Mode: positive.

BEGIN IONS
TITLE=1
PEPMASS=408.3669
89.0597 13
133.0852 12
149.0239 2
151.0938 9
177.1117 13
195.1228 100 C8H19O5+
391.3377 79
408.3709 55 C22H50NO5+ precursor
END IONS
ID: Tentatively 2-[2-[2-(2-tetradecoxyethoxy)ethoxy]ethoxy]ethanol, CCCCCCCCCCCCCCOCCOCCOCCOCCO or a related isomer (C22H46O5, [M+NH4]+). Class: Organooxygen compounds. (p = 0.51). Eluted at 2.6 min.
Ranked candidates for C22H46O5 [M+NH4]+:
  2-[2-[2-(2-tetradecoxyethoxy)ethoxy]ethoxy]ethanol, CCCCCCCCCCCCCCOCCOCCOCCOCCO (0.51)
  other (0.49)

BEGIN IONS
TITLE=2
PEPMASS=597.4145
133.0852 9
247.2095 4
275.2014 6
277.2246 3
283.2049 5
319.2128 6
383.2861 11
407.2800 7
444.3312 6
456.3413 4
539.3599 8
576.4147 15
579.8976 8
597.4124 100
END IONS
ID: No confident match or formula. Eluted at 2.7 min.

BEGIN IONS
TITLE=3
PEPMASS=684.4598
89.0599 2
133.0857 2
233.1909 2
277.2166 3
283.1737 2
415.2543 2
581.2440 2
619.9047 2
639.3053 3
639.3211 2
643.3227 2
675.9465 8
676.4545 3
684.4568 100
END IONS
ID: Small ions: 89.0599 C4H9O2+. Eluted at 2.7 min.

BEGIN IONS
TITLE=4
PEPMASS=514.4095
89.0619 2
121.0643 5 C8H9O+
133.0863 5
165.0922 6
209.1186 3 C12H17O3+
221.1535 2 C14H21O2+
227.1303 2
315.1827 28
371.2453 6 C20H35O6+
385.2595 26 C21H37O6+
427.3043 20 C24H43O6+ (C5H13N lost)
441.3224 8 C25H45O6+ (C4H11N lost)
497.3862 28 C29H53O6+ (NH3 lost)
514.4103 100 C29H56NO6+ precursor
END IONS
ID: Ion C29H56NO6+, likely [M+NH4]+ of C29H52O6; structure open. Class: Benzene and substituted derivatives. (p = 0.87). Eluted at 2.7 min.

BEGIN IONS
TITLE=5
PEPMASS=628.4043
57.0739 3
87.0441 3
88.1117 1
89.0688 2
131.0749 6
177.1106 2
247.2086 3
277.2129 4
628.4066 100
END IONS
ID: Small ions: 88.1117 C5H14N+, 87.0441 C4H7O2+. Eluted at 2.7 min.

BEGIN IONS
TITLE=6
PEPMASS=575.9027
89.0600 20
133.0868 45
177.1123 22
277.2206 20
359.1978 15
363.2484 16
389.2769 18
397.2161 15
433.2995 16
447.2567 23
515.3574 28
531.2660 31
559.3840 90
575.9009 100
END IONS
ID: Small ions: 133.0868 C6H13O3+, 89.0600 C4H9O2+. Eluted at 2.7 min.

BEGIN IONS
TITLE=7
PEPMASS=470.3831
89.0625 4
121.0638 11
133.0856 6
165.0919 6 C10H13O2+
177.1150 4
209.1206 5
271.1537 58 C14H23O5+
327.2224 9
341.2358 40
383.2783 34 C22H39O5+ (C5H13N lost)
397.2926 20
453.3059 4
453.3598 35 C27H49O5+ (NH3 lost)
470.3839 100 C27H52NO5+ precursor
END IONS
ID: Best ion formula, uncertain: C27H52NO5+. (p = 0.66). Eluted at 2.8 min.

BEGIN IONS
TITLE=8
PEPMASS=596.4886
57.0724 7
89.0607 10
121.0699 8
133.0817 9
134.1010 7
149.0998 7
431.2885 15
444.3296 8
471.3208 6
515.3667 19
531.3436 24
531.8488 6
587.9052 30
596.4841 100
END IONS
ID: Best ion formula, uncertain: C35H66NO6+. This spectrum alone may not be enough to confirm it. Eluted at 2.8 min.

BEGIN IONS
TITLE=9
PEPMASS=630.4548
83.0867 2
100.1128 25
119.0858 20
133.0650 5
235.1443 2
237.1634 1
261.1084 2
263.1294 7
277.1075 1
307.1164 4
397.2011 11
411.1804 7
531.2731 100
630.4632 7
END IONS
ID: Small ions: 119.0858 C9H11+, 100.1128 C6H14N+. Eluted at 2.8 min.

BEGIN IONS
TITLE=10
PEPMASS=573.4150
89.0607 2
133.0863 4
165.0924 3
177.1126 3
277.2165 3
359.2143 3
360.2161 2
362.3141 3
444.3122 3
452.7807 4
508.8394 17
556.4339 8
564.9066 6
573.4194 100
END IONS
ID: Small ions: 133.0863 C6H13O3+. Eluted at 2.9 min.

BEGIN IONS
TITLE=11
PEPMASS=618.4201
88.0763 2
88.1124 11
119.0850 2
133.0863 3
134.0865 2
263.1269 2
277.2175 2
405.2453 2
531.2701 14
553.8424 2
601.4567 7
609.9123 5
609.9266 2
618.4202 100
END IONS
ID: Small ions: 133.0863 C6H13O3+, 119.0850 C9H11+, 88.1124 C5H14N+, 88.0763 C4H10NO+. Eluted at 2.9 min.

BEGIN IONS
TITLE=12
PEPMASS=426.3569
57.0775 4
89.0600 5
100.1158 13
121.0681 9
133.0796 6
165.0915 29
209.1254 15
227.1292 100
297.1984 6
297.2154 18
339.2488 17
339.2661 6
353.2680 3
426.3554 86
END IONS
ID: Candidate ion formulas, none certain: C25H48NO4+ (score 0.53, explains 41%). The first would be C25H47NO4 as [M+H]+. Under C25H48NO4+: fragments: 227.1292 C12H19O4+, 165.0915 C10H13O2+. Eluted at 2.9 min.

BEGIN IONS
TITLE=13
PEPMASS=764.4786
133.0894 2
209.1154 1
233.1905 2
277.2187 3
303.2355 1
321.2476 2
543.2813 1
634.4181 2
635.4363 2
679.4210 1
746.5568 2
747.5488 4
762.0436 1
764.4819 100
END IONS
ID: Precursor loses C5H7NO3 to 635.4363. Eluted at 2.9 min.

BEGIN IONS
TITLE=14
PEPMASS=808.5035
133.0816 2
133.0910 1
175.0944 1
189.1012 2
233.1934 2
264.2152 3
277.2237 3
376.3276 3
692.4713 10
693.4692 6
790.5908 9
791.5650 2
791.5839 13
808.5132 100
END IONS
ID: No annotation. Eluted at 2.9 min.

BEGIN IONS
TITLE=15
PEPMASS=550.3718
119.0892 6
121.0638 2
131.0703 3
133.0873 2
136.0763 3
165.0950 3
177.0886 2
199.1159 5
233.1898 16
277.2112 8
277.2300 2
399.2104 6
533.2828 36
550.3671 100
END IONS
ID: Small ions: 136.0763 C8H10NO+. Eluted at 2.9 min.

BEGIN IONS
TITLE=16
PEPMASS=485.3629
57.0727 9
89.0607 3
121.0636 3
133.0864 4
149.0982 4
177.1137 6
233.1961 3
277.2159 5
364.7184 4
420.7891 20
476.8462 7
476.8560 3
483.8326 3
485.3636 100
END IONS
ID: Small ions: 133.0864 C6H13O3+, 89.0607 C4H9O2+. Eluted at 3.0 min.

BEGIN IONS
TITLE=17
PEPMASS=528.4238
121.0652 3 C8H9O+
133.0861 5
147.0807 2 C10H11O+
165.0903 4 C10H13O2+
177.1134 2
315.1770 21
371.2424 14 C20H35O6+
371.2611 2
399.2722 15 C22H39O6+
413.2911 6 C23H41O6+
427.3091 12
455.3419 4
511.3982 29 C30H55O6+ (NH3 lost)
528.4255 100 C30H58NO6+ precursor
END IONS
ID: Ion C30H58NO6+, likely [M+NH4]+ of C30H54O6; structure open. A better scan would help confirm this. (p = 0.78). Eluted at 3.0 min.

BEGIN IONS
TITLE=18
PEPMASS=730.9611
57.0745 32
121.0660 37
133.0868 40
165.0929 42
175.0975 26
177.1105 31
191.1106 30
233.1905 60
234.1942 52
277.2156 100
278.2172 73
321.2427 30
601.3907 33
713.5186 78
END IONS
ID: Small ions: 133.0868 C6H13O3+. Eluted at 3.0 min.

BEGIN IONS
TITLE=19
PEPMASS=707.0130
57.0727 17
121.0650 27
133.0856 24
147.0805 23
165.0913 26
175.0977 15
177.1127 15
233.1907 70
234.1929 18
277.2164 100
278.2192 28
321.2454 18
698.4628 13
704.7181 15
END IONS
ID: Small ions: 121.0650 C8H9O+. Eluted at 3.1 min.

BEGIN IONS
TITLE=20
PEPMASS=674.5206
133.0866 3
177.1130 1
221.1399 1
263.2025 2
277.2161 1 C18H29O2+
321.2410 1 C20H33O3+
375.3307 2
447.2546 4
447.2811 1
503.3301 1
545.3701 11 C29H53O9+
559.3826 5 C30H55O9+
657.4936 16 C37H69O9+ (NH3 lost)
674.5198 100 C37H72NO9+ precursor
END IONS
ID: Ion C37H72NO9+, likely [M+NH4]+ of C37H68O9; structure open. Class: Benzene and substituted derivatives. (p = 0.81). Eluted at 3.2 min.

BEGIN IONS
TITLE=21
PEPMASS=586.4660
121.0665 3
133.0880 3
149.1002 2
165.0910 3 C10H13O2+
177.1114 2
263.2025 4
359.2076 12 C18H31O7+
415.2708 7 C22H39O7+
457.3209 26
471.3311 10 C26H47O7+
513.3829 5
569.3895 3
569.4406 26 C33H61O7+ (NH3 lost)
586.4695 100 C33H64NO7+ precursor
END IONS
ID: Ion C33H64NO7+, likely [M+NH4]+ of C33H60O7; structure open. Class: Benzene and substituted derivatives. (p = 0.98). Eluted at 3.2 min.

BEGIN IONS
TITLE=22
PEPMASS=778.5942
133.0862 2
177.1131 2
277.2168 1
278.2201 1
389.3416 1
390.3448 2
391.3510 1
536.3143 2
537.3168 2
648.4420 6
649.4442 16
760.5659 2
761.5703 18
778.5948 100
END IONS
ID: Precursor loses NH3 to 761.5703. Small ions: 133.0862 C6H13O3+. Eluted at 3.3 min.

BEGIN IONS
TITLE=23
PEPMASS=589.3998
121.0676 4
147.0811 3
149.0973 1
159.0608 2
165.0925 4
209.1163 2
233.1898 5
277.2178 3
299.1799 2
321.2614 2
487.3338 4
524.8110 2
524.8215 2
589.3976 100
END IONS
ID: Not annotated. Eluted at 3.3 min.

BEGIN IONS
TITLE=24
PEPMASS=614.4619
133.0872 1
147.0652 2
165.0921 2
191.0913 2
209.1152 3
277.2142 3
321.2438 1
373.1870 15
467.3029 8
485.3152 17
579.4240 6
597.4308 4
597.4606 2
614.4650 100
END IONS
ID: Precursor loses H2O + NH3 to 579.4240. Small ions: 165.0921 C10H13O2+. Eluted at 3.4 min.

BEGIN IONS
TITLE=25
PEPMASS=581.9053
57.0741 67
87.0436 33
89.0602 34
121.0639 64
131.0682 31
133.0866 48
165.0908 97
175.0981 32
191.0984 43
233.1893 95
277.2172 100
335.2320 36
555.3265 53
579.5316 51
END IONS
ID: Small ions: 133.0866 C6H13O3+, 89.0602 C4H9O2+, 87.0436 C4H7O2+. Eluted at 3.4 min.

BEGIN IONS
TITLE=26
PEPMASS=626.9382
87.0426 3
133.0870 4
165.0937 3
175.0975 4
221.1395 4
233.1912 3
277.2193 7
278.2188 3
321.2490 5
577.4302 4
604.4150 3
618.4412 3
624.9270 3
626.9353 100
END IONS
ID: Small ions: 133.0870 C6H13O3+. Eluted at 3.4 min.

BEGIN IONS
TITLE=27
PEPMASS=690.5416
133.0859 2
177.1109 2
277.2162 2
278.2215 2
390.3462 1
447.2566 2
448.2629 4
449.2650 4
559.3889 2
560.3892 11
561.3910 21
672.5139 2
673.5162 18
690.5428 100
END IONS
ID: Best ion formula, uncertain: C38H74NO9+. Class: Benzene and substituted derivatives. The selected precursor is its M+2 isotope peak. (p = 0.85). Eluted at 3.4 min.

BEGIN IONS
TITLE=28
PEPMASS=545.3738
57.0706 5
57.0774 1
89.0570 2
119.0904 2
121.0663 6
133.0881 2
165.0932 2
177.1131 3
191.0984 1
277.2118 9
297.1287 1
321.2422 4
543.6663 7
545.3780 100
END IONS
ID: Small ions: 57.0706 C4H9+. Eluted at 3.5 min.

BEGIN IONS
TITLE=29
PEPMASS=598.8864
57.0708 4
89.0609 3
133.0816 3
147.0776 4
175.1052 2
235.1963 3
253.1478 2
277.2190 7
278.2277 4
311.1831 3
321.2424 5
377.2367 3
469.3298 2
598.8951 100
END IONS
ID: Small ions: 57.0708 C4H9+. Eluted at 3.5 min.

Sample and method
Source: Rattus norvegicus
Study design: Rats selectively bred for low (LCR) or high (HCR) running capacity were sampled at rest or after 10 minutes of exercise. Mitochondria isolated from gastrocnemius muscle were profiled by lipidomics-style LC-MS. The design compares exercise versus rest and the two lines.
Sample metadata: strain: low capacity runner (LCR); material: isolated skeletal muscle mitochondria (gastrocnemius); method: positive mode; treatment: 10 minutes exercise
Data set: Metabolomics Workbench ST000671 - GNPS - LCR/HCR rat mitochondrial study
Keywords: Metabolomics Workbench, ST000671, MS analysis
Repository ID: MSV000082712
